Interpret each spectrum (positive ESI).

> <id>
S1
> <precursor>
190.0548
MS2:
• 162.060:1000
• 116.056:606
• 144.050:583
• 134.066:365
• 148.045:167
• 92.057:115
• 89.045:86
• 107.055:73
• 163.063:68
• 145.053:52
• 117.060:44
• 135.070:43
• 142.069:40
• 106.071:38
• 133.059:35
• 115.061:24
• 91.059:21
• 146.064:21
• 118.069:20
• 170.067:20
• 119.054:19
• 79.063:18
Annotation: Composition C7H12NO3S+; not identified further. A better scan would help confirm this. Retention time: 156 s.

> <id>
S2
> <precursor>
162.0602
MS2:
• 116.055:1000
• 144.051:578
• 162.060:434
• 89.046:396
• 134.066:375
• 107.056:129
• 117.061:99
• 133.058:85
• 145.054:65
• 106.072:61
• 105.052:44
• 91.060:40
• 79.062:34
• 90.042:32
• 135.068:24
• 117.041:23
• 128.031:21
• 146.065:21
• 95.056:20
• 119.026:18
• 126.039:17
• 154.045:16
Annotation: Tentative composition C6H12NO2S+. A better scan would help confirm this. Retention time: 157 s.

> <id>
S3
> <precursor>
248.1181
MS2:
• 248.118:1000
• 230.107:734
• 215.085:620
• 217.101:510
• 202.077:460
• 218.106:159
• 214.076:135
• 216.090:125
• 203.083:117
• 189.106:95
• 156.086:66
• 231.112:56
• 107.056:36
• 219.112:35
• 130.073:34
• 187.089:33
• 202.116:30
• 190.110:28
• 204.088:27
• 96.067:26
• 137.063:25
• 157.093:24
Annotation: Precursor loses H2O to 230.107, C2H6O to 202.077. No formula scored well. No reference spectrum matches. Retention time: 149 s.

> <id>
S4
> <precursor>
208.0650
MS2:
• 162.060:1000 <C6H12NO2S+ (CH2O2 lost)>
• 144.050:268
• 134.066:179
• 116.056:136
• 148.045:88 <C5H10NO2S+ (C2H4O2 lost)>
• 163.064:66
• 92.056:23
• 145.054:18
• 89.046:15
• 106.072:14
• 107.055:12
• 117.059:12
• 135.069:11
Annotation: Likely formula C7H13NO4S ([M+H]+, ion C7H14NO4S+). A better scan would help confirm this. (p = 0.84). Retention time: 156 s.

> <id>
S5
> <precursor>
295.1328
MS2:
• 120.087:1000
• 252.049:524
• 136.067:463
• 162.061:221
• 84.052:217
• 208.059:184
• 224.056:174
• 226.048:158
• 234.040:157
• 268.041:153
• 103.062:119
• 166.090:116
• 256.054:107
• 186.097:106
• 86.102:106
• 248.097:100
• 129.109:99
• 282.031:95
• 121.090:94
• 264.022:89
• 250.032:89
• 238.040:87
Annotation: Tentative composition C14H19N2O5+. A better scan would help confirm this. Much of the strong signal is not assigned to this ion. Retention time: 152 s.

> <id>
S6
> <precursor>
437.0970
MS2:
• 230.046:1000 <C12H8NO4+>
• 162.060:309
• 282.032:180
• 231.050:131
• 264.022:65
• 190.054:46
• 208.065:46
• 163.064:40
• 300.042:31
• 283.035:25
• 256.053:24
• 411.078:23
• 246.011:23
• 238.043:18
• 365.074:12
• 232.050:11
• 220.032:10
Annotation: Tentative composition C20H18N2NaO8+. (p = 0.87). Retention time: 158 s.

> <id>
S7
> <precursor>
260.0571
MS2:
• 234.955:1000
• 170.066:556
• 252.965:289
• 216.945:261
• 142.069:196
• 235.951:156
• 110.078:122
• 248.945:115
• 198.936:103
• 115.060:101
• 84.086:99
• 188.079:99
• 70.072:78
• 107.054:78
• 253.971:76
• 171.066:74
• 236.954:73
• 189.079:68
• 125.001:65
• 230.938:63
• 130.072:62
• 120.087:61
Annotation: Likely iron adduct ion: FeC7H19NO4Na+. (p = 0.61). Retention time: 150 s.

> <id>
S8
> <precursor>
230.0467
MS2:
• 162.060:1000 <C6H12NO2S+ (CHNaO2 lost)>
• 163.063:425
• 144.051:194
• 116.076:185
• 192.037:133
• 134.066:129
• 116.057:128
• 220.033:121
• 145.053:117
• 211.051:103
• 135.070:84
• 210.047:83
• 226.043:74
• 228.059:73
• 208.033:60
• 86.104:59
• 221.037:58
• 183.028:57
• 117.057:56
• 209.040:56
• 148.047:54
• 136.080:52
Annotation: Likely formula C7H13NO4S ([M+Na]+, ion C7H13NNaO4S+). Class: Carboxylic acids and derivatives. Another ion of the same compound would help confirm this. (p = 0.78). Retention time: 155 s.

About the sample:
Organism or sample type: Mus musculus
Acquired on: impact
Sample metadata: extract: 50% methanol; infection phase: post; method: LC-MS C18 positive ESI, maXis Impact; time: day 7 post-infection; treatment: Trypanosoma cruzi infection (CL+Luc); latitude and longitude as deposited: 32.84 N, 117.26 W; material: feces; health: Chagas disease (infected)
